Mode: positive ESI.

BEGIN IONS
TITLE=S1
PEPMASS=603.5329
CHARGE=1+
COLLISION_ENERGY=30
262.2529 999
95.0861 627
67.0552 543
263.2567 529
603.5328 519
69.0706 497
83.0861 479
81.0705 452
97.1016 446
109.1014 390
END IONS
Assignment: Formula: undetermined. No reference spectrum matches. Elutes at 3.1 min.

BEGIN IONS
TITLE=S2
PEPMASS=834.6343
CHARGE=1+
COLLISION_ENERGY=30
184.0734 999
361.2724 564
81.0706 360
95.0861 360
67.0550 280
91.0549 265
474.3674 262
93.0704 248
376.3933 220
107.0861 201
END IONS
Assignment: Best ion formula, uncertain: C49H89NO7P+. Elutes at 3.2 min.
Fragment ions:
- m/z 67.0550 C5H7+
- m/z 81.0706 C6H9+
- m/z 91.0549 C7H7+
- m/z 93.0704 C7H9+
- m/z 95.0861 C7H11+
- m/z 107.0861 C8H11+
- m/z 184.0734 C5H15NO4P+

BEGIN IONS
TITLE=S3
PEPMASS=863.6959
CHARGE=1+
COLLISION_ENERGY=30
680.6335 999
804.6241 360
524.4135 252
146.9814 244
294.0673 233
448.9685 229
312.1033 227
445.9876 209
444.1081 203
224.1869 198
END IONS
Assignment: A weak lead: SM 44:2;O2, C49H97N2O6P, [M+Na]+. Elutes at 3.2 min.
Fragment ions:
- m/z 524.4135 C30H57N2O3P+•
- m/z 680.6335 C44H83NNaO2+
- m/z 804.6241 C46H88NNaO6P+

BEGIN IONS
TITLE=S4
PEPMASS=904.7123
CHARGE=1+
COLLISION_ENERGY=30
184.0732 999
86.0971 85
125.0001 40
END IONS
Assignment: Ion C54H99NO7P+, likely [M+H]+ of C54H98NO7P; structure open. Elutes at 3.2 min.
Fragment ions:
- m/z 86.0971 C5H12N+
- m/z 125.0001 C2H6O4P+
- m/z 184.0732 C5H15NO4P+

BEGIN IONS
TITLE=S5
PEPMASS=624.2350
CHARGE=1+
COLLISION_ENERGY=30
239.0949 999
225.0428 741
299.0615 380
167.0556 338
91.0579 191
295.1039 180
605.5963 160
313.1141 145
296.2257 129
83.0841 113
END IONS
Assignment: Likely siloxane background ion. Elutes at 3.2 min.

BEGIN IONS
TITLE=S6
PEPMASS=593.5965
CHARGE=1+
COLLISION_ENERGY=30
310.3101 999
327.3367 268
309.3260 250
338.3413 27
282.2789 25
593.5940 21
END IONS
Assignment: Best ion formula, uncertain: C38H77N2O2+. This spectrum alone may not be enough to confirm it. Elutes at 3.2 min.

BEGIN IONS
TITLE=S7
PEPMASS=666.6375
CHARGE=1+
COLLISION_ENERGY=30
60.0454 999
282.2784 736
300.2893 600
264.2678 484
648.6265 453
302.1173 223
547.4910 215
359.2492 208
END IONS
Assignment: Composition C42H84NO4+; not identified further. Another ion of the same compound would help confirm this. Elutes at 3.2 min.

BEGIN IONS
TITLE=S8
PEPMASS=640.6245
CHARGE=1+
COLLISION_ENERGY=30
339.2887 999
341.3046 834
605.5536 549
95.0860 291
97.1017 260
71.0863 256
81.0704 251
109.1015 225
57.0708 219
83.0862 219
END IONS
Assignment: Formula: undetermined. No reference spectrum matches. The spectrum may be mixed. Elutes at 3.2 min.

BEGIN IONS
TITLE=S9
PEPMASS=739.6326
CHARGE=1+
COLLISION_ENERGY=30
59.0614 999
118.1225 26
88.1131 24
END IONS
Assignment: Best ion formula, uncertain: C47H83N2O4+. Another ion of the same compound would help confirm this. Elutes at 3.2 min.
Fragment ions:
- m/z 59.0614 C2H7N2+

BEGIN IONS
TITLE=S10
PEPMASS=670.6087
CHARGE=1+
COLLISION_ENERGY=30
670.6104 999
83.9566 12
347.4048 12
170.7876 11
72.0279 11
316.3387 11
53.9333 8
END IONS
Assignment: Composition C42H81NNaO3+; not identified further. Another ion of the same compound would help confirm this. Elutes at 3.2 min.

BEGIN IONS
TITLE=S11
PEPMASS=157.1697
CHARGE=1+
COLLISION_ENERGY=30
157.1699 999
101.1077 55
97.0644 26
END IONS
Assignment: Best ion formula, uncertain: C9H21N2+. A better scan would help confirm this. Elutes at 3.2 min.
Fragment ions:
- m/z 101.1077 C5H13N2+
- m/z 157.1699 precursor

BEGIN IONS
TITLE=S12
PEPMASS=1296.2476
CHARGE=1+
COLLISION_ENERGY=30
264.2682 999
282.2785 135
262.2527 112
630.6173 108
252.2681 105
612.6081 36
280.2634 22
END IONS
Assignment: Composition C84H163N2O6+; not identified further. Another ion of the same compound would help confirm this. Elutes at 3.2 min.

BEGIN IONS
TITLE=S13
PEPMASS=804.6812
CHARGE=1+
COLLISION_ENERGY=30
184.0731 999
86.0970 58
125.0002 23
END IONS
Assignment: Best ion formula, uncertain: C46H95NO7P+. Likely class: Glycerophospholipids. Elutes at 3.2 min.
Fragment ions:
- m/z 86.0970 C5H12N+
- m/z 184.0731 C9H12O4+•

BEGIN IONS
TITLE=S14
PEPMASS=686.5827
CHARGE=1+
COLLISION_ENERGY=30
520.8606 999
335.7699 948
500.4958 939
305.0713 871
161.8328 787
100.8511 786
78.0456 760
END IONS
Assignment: Composition C42H81KNO3+; not identified further. Another ion of the same compound would help confirm this. Some main peaks are unassigned, so the spectrum may be mixed. Elutes at 3.2 min.

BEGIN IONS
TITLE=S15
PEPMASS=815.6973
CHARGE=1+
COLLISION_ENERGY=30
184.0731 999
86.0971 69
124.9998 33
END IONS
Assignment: Composition C47H96N2O6P+; not identified further. Elutes at 3.2 min.

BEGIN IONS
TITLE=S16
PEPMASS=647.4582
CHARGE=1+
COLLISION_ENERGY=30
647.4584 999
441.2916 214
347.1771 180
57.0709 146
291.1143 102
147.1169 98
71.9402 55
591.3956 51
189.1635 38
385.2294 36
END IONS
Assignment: Ion C42H64O3P+, likely [M+H]+ of C42H63O3P; structure open. A better scan would help confirm this. Elutes at 3.3 min.
Candidates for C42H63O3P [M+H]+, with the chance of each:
- 30% Irgafos 168, CC(C)(C)c1ccc(OP(Oc2ccc(C(C)(C)C)cc2C(C)(C)C)Oc2ccc(C(C)(C)C)cc2C(C)(C)C)c(C(C)(C)C)c1
- 6% tris(3,5-ditert-butylphenyl) phosphite, CC(C)(C)c1cc(OP(Oc2cc(C(C)(C)C)cc(C(C)(C)C)c2)Oc2cc(C(C)(C)C)cc(C(C)(C)C)c2)cc(C(C)(C)C)c1
- 64% other
Fragment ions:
- m/z 57.0709 C4H9+
- m/z 147.1169 C11H15+
- m/z 347.1771 C20H28O3P+
- m/z 647.4584 precursor

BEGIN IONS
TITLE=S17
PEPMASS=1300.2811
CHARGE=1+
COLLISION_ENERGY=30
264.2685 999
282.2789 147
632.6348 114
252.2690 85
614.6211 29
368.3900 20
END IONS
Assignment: Composition C84H167N2O6+; not identified further. Another ion of the same compound would help confirm this. Elutes at 3.3 min.

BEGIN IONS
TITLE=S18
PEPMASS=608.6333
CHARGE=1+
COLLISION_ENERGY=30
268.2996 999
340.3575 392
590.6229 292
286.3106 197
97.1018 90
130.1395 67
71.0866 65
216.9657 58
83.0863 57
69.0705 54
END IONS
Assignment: Composition C40H82NO2+; not identified further. A better scan would help confirm this. Elutes at 3.3 min.

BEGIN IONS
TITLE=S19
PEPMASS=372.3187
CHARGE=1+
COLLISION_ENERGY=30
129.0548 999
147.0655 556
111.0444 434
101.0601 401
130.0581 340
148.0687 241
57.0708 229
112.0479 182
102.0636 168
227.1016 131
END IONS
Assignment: [M+H]+ of C22H42O4, probably Di(2-ethylhexyl) adipate, CCCCC(CC)COC(=O)CCCCC(=O)OCC(CC)CCCC. Likely class: Fatty Acyls. What was isolated is the M+1 isotope of that ion. Elutes at 3.3 min.

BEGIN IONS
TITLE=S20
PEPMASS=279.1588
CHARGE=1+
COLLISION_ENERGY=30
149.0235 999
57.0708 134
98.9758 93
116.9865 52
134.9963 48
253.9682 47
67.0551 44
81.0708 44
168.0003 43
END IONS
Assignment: Ion C16H23O4+, likely [M+H]+ of C16H22O4; structure open. Likely class: Benzene and substituted derivatives. Elutes at 3.3 min.
Candidates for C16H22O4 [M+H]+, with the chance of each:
- 30% MEHP, CCCCC(CC)COC(=O)c1ccccc1C(=O)O
- 8% Dibutyl phthalate, CCCCOC(=O)c1ccccc1C(=O)OCCCC
- 6% Octyl hydrogen phthalate, CCCCCCCCOC(=O)c1ccccc1C(=O)O
- 4% Diisobutyl phthalate, CC(C)COC(=O)c1ccccc1C(=O)OCC(C)C
- 52% other
Fragment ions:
- m/z 57.0708 C4H9+
- m/z 67.0551 C5H7+
- m/z 81.0708 C6H9+
- m/z 149.0235 C8H5O3+

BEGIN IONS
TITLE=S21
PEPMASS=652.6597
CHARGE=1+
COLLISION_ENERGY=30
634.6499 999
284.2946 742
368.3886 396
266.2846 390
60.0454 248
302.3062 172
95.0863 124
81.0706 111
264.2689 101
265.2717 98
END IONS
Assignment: Probably Cer 42:0;O2, C42H85NO3, as [M+H]+. Elutes at 3.4 min.
Fragment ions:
- m/z 60.0454 C2H6NO+
- m/z 81.0706 C6H9+
- m/z 95.0863 C7H11+
- m/z 264.2689 C18H34N+
- m/z 266.2846 C18H36N+
- m/z 302.3062 C18H40NO2+
- m/z 368.3886 C24H50NO+
- m/z 634.6499 C42H84NO2+

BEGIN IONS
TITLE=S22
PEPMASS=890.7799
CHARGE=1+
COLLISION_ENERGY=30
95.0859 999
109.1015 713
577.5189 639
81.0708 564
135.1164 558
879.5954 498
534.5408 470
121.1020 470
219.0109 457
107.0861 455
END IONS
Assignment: Best ion formula, uncertain: C55H104NO7+. Elutes at 3.4 min.
Fragment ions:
- m/z 81.0708 C6H9+
- m/z 95.0859 C7H11+
- m/z 107.0861 C8H11+
- m/z 109.1015 C8H13+
- m/z 121.1020 C9H13+
- m/z 577.5189 C37H69O4+

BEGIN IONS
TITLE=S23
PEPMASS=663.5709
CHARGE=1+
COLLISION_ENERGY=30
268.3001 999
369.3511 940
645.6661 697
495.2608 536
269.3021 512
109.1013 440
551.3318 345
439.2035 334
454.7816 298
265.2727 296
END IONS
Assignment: Composition C45H75O3+; not identified further. A better scan would help confirm this. Some main peaks are unassigned, so the spectrum may be mixed. Elutes at 3.4 min.

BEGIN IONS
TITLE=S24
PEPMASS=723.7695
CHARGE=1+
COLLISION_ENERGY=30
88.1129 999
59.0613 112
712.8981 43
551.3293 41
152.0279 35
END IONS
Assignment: Tentative formulas, best first: C47H99N2O2+ 0.27. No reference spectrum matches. Elutes at 3.4 min.

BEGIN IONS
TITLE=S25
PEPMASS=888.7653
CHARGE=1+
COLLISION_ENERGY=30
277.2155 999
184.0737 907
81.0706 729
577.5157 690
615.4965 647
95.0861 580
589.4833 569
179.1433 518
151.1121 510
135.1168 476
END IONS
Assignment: Formula: undetermined. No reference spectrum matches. Elutes at 3.4 min.

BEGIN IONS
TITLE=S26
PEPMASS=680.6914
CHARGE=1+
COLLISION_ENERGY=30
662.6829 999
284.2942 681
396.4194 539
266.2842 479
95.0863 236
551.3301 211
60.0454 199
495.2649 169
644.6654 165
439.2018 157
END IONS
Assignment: Best ion formula, uncertain: C44H90NO3+. A better scan would help confirm this. Elutes at 3.4 min.

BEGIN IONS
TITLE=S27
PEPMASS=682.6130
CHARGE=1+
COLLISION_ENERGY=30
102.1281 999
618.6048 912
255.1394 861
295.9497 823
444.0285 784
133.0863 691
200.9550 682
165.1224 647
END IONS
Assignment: Best ion formula, uncertain: C45H80NO3+. A better scan would help confirm this. The spectrum may be mixed. Elutes at 3.5 min.

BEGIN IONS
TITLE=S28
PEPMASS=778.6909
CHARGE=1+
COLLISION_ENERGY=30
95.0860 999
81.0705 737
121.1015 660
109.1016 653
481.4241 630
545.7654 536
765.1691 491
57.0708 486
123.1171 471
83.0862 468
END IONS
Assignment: Best ion formula, uncertain: C48H92NO6+. Elutes at 3.5 min.
Fragment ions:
- m/z 57.0708 C4H9+
- m/z 81.0705 C6H9+
- m/z 83.0862 C6H11+
- m/z 95.0860 C7H11+
- m/z 109.1016 C8H13+
- m/z 121.1015 C9H13+
- m/z 123.1171 C9H15+

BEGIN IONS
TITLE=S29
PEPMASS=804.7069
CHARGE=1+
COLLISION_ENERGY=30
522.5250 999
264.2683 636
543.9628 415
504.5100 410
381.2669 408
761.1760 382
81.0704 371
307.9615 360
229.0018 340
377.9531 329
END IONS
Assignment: Best ion formula, uncertain: C50H94NO6+. Elutes at 3.5 min.

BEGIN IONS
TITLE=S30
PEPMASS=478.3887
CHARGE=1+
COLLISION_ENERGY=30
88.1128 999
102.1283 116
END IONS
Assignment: Best ion formula, uncertain: C29H52NO4+. Likely class: Steroids and steroid derivatives. Elutes at 3.5 min.
Fragment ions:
- m/z 88.1128 C5H14N+
- m/z 102.1283 C6H16N+

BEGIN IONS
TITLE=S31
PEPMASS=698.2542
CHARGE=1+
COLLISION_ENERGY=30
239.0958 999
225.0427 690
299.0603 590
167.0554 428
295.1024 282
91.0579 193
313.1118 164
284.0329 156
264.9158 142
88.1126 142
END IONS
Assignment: Likely siloxane background ion. Elutes at 3.5 min.

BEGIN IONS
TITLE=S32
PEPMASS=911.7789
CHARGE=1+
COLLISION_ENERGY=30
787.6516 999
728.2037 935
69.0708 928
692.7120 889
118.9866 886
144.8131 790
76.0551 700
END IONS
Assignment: Composition C57H103N2O6+; not identified further. Another ion of the same compound would help confirm this. Some main peaks are unassigned, so the spectrum may be mixed. Elutes at 3.5 min.

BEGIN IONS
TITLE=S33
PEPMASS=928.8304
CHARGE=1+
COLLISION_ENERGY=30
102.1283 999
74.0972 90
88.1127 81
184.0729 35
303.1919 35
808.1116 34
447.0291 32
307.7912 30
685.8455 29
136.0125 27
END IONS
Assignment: Best ion formula, uncertain: C59H110NO6+. A better scan would help confirm this. Elutes at 3.5 min.

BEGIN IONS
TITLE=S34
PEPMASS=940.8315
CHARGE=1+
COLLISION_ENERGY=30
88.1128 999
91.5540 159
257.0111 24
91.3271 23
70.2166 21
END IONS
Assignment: Best ion formula, uncertain: C60H110NO6+. Elutes at 3.5 min.

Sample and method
Source: Homo sapiens
Instrument: Thermo Q Exactive Orbitrap
Extract: methanol
Method: reversed-phase C18, positive mode
Material: whole blood
Clinical group: healthy control
Run details: disease state: Healthy control; chromatography: Reversed phase; Phenomenex Kinetex C18 (30 x 2.1mm,1.7um)
Dataset: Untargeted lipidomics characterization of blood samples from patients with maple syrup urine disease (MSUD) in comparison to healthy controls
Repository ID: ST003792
